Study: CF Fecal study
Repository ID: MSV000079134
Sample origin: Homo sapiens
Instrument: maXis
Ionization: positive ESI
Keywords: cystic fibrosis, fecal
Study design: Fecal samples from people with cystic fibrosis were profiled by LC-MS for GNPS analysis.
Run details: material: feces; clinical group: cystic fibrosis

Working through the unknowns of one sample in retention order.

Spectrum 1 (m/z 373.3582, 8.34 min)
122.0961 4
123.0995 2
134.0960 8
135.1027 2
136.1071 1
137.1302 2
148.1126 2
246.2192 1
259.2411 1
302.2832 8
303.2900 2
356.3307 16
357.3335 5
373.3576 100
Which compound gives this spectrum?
Tentative formulas, best first: C25H45N2+, score 0.91. The first would be C25H44N2 as [M+H]+. If C25H45N2+: main product ions: 356.3307 C25H42N+, 302.2832 C21H36N+, 259.2411 C19H31+, 148.1126 C10H14N+, 134.0960 C9H12N+, 122.0961 C8H12N+. Neutral losses: NH3 to 356.3307.

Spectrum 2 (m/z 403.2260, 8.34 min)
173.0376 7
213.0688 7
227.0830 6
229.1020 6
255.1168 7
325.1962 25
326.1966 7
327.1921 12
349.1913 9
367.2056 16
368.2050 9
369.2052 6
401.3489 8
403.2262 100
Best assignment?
Neutral losses: 2 H2O to 367.2056.

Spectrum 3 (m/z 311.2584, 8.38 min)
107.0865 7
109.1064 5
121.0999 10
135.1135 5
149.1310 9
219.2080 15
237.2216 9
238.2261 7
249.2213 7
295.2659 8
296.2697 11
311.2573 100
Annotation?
Ion formula probably C19H35O3+.

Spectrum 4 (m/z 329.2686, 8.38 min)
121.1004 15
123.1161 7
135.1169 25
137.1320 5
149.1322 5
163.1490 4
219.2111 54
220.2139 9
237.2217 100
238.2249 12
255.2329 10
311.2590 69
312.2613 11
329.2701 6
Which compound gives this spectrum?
Likely the lipid MG 16:1 (C19H36O4, [M+H]+). (p = 0.77).
Fragment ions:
m/z 329.2701 C19H37O4+ precursor
m/z 311.2590 C19H35O3+ loss of H2O
m/z 255.2329 C16H31O2+ loss of C3H6O2
m/z 237.2217 C16H29O+ loss of C3H8O3
m/z 219.2111 C16H27+
m/z 163.1490 C12H19+
m/z 149.1322 C11H17+
m/z 137.1320 C10H17+
m/z 135.1169 C10H15+
m/z 123.1161 C9H15+
m/z 121.1004 C9H13+

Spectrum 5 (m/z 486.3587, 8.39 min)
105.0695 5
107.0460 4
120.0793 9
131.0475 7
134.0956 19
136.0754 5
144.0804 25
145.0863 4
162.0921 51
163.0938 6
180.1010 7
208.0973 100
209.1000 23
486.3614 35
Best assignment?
Ion formula probably C30H48NO4+. (p = 0.50).
Fragment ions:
m/z 486.3614 C30H48NO4+ precursor
m/z 208.0973 C11H14NO3+
m/z 180.1010 C10H14NO2+
m/z 162.0921 C10H12NO+
m/z 144.0804 C10H10N+
m/z 136.0754 C8H10NO+
m/z 134.0956 C9H12N+
m/z 105.0695 C8H9+

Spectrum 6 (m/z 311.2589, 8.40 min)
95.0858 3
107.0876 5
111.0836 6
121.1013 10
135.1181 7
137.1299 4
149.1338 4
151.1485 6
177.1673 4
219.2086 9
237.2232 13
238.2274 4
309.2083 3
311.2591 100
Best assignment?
Ion formula probably C19H35O3+. This spectrum alone may not be enough to confirm it.

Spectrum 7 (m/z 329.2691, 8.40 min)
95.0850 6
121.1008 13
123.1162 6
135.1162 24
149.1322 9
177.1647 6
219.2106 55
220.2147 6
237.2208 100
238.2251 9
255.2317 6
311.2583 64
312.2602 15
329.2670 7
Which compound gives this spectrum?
Likely the lipid MG 16:1 (C19H36O4, [M+H]+). (p = 0.77).
Fragment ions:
m/z 329.2670 C19H37O4+ precursor
m/z 311.2583 C19H35O3+ loss of H2O
m/z 255.2317 C16H31O2+ loss of C3H6O2
m/z 237.2208 C16H29O+ loss of C3H8O3
m/z 219.2106 C16H27+
m/z 149.1322 C11H17+
m/z 135.1162 C10H15+
m/z 123.1162 C9H15+
m/z 121.1008 C9H13+
m/z 95.0850 C7H11+

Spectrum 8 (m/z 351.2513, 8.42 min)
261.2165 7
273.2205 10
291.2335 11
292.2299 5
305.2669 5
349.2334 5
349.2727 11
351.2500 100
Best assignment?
The ion is C19H36NaO4+. This ion alone may not settle the call.

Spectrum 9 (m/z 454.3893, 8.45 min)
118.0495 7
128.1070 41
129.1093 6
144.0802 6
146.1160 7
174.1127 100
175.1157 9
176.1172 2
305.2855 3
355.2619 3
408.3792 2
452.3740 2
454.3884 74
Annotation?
Tentative formulas, best first: C27H52NO4+, score 0.91. The first would be C27H51NO4 as [M+H]+. If C27H52NO4+: assigned ions: 174.1127 C8H16NO3+, 144.0802 C10H10N+, 128.1070 C7H14NO+, 118.0495 C4H8NO3+.

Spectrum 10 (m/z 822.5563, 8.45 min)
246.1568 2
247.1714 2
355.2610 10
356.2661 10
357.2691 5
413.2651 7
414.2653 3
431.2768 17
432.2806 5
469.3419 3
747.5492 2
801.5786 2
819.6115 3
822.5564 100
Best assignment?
Ion formula probably C48H78NaO9+. What was isolated is the M+1 isotope of that ion.

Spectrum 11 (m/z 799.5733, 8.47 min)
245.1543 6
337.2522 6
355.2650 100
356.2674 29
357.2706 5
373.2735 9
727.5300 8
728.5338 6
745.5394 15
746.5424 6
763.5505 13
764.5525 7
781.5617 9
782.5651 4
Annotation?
Ion formula probably C48H79O9+.

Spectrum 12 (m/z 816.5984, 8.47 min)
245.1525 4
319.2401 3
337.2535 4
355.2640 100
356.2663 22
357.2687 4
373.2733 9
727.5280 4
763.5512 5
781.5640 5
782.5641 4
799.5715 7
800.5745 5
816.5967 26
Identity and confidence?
Ion C48H82NO9+, likely [M+NH4]+ of C48H78O9; structure open. (p = 0.72).
Candidates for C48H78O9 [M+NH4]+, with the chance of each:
38% CC(CCC(=O)OC1CCC2(C)C(C1)CC(O)C1C2CC(O)C2(C)C(C(C)CCC(=O)O)CCC12)C1CCC2C3C(O)CC4CC(O)CCC4(C)C3CC(O)C12C
9% CC(CCC(=O)OC(=O)CCC(C)C1CCC2C3C(O)CC4CC(O)CCC4(C)C3CC(O)C12C)C1CCC2C3C(O)CC4CC(O)CCC4(C)C3CC(O)C12C
6% CC(CCC(=O)O)C1CCC2C3C(O)CC4CCCC(C5CC(O)CC6CC(O)C7C8CCC(C(C)CCC(=O)O)C8(C)C(O)CC7C65C)C4(C)C3CC(O)C12C
47% none of these
Fragment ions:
m/z 816.5967 C48H82NO9+ precursor
m/z 799.5715 C48H79O9+ loss of NH3
m/z 781.5640 C48H77O8+ loss of H2O + NH3
m/z 763.5512 C48H75O7+ loss of 2 H2O + NH3
m/z 727.5280 C48H71O5+ loss of H11NO4
m/z 373.2733 C24H37O3+
m/z 355.2640 C24H35O2+
m/z 337.2535 C24H33O+
m/z 245.1525 C16H21O2+

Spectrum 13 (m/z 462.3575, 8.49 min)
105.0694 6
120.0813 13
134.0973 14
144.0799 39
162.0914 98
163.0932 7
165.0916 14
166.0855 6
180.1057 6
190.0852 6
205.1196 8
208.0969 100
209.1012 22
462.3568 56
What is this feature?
Ion formula probably C28H48NO4+. This ion alone may not settle the call. (p = 0.55).
Fragment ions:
m/z 462.3568 C28H48NO4+ precursor
m/z 208.0969 C11H14NO3+
m/z 190.0852 C11H12NO2+
m/z 166.0855 C9H12NO2+
m/z 165.0916 C10H13O2+
m/z 162.0914 C10H12NO+
m/z 144.0799 C10H10N+
m/z 134.0973 C9H12N+
m/z 120.0813 C8H10N+
m/z 105.0694 C8H9+

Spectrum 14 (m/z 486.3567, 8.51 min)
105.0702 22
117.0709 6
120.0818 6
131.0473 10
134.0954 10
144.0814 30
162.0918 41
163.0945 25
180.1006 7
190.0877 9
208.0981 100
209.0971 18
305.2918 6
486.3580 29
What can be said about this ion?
Low-mass fragments fit 144.0814 C10H10N+, 105.0702 C8H9+.

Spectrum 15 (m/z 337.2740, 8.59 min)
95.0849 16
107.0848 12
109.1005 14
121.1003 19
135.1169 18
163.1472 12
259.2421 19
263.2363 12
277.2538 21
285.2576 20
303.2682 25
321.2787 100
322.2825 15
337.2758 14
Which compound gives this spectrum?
The ion is C21H37O3+. (p = 0.97).
Candidates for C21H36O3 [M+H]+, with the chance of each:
9% Pregnanetriol, CC(O)C1(O)CCC2C3CCC4CC(O)CCC4(C)C3CCC21C
3% [(9Z,12Z,15Z)-octadeca-9,12,15-trienyl] 2-hydroxypropanoate, CCC=CCC=CCC=CCCCCCCCCOC(=O)C(C)O
88% none of these
Fragment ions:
m/z 337.2758 C21H37O3+ precursor
m/z 277.2538 C19H33O+ loss of C2H4O2
m/z 263.2363 C18H31O+ loss of C3H6O2
m/z 259.2421 C19H31+ loss of C2H6O3
m/z 163.1472 C12H19+
m/z 135.1169 C10H15+
m/z 121.1003 C9H13+
m/z 109.1005 C8H13+
m/z 107.0848 C8H11+
m/z 95.0849 C7H11+

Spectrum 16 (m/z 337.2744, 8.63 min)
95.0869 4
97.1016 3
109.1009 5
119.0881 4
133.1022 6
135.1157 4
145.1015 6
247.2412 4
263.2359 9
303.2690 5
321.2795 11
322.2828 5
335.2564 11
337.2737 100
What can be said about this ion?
The ion is C21H37O3+.

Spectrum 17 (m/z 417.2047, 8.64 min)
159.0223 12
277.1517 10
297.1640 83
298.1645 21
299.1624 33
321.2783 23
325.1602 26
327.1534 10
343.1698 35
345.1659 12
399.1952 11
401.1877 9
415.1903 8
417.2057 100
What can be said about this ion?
Neutral losses: H2O to 399.1952.

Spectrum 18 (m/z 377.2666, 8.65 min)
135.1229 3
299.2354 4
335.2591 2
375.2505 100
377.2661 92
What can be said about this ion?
The ion is C21H38NaO4+.

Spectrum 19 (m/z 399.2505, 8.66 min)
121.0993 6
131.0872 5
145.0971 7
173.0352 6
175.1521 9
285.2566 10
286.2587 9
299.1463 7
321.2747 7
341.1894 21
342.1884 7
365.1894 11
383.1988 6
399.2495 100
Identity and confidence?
Low-mass fragments fit 145.0971 C6H13N2O2+.

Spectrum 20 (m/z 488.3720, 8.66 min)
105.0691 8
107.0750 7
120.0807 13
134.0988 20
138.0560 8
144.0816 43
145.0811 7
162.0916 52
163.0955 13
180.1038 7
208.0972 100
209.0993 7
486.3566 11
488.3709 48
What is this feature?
Low-mass fragments fit 120.0807 C8H10N+, 105.0691 C8H9+.

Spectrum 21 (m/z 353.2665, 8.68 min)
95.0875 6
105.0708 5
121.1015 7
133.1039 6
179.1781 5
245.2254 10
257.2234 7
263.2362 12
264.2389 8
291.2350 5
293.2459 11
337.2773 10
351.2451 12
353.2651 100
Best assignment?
Ion formula probably C19H38NaO4+. (p = 0.74).
Fragment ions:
m/z 353.2651 C19H38NaO4+ precursor
m/z 293.2459 C17H34NaO2+ loss of C2H4O2
m/z 263.2362 C18H31O+ loss of CH7NaO3
m/z 245.2254 C18H29+
m/z 121.1015 C9H13+
m/z 105.0708 C8H9+

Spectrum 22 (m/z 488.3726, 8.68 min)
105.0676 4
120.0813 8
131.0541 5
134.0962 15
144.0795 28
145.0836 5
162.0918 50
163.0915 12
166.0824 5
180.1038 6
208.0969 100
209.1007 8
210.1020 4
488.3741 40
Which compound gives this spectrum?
Ion formula probably C30H50NO4+. (p = 0.59).
Fragment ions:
m/z 488.3741 C30H50NO4+ precursor
m/z 208.0969 C11H14NO3+
m/z 162.0918 C10H12NO+
m/z 134.0962 C9H12N+
m/z 120.0813 C8H10N+

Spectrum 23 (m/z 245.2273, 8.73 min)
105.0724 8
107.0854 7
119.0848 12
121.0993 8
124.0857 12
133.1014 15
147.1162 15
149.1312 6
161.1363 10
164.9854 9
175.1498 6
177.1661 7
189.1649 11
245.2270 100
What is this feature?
Ion formula probably C18H29+. A better scan would help confirm this.

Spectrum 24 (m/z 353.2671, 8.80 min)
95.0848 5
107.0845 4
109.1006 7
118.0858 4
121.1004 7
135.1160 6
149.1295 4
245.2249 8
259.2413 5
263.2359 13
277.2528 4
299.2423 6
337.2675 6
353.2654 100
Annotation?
Ion formula probably C19H38NaO4+. A better scan would help confirm this. (p = 0.72).
Fragment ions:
m/z 353.2654 C19H38NaO4+ precursor
m/z 277.2528 C19H33O+ loss of H5NaO3
m/z 263.2359 C18H31O+ loss of CH7NaO3
m/z 259.2413 C19H31+ loss of H7NaO4
m/z 135.1160 C10H15+
m/z 121.1004 C9H13+
m/z 109.1006 C8H13+
m/z 107.0845 C8H11+
m/z 95.0848 C7H11+

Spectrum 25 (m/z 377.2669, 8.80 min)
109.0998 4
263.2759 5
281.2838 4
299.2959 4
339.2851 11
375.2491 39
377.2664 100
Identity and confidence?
Ion formula probably C21H38NaO4+. A better scan would help confirm this.

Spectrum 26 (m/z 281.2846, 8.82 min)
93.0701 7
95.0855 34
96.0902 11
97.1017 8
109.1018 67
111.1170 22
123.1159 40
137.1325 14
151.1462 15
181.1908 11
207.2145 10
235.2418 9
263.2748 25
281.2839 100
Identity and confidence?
Ion formula probably C19H37O+. This ion alone may not settle the call. (p = 0.87).
Fragment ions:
m/z 281.2839 C19H37O+ precursor
m/z 235.2418 C17H31+ loss of C2H6O
m/z 137.1325 C10H17+
m/z 123.1159 C9H15+
m/z 111.1170 C8H15+
m/z 109.1018 C8H13+
m/z 97.1017 C7H13+
m/z 95.0855 C7H11+
m/z 93.0701 C7H9+

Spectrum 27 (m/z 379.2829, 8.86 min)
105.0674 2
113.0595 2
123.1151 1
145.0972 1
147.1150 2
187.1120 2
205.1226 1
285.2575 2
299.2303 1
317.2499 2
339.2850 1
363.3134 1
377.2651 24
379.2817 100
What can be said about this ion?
Ion formula probably C23H39O4+. A better scan would help confirm this.

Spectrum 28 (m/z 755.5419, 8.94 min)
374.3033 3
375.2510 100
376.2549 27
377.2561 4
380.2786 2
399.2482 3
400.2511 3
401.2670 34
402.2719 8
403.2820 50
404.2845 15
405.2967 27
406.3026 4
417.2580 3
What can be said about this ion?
Tentative formulas, best first: C41H75N2O10+, score 0.18.

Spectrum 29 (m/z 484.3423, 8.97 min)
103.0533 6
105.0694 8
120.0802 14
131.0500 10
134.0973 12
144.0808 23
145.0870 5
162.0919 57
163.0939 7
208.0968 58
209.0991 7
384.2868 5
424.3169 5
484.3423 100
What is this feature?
Low-mass fragments fit 144.0808 C10H10N+, 120.0802 C8H10N+, 105.0694 C8H9+.
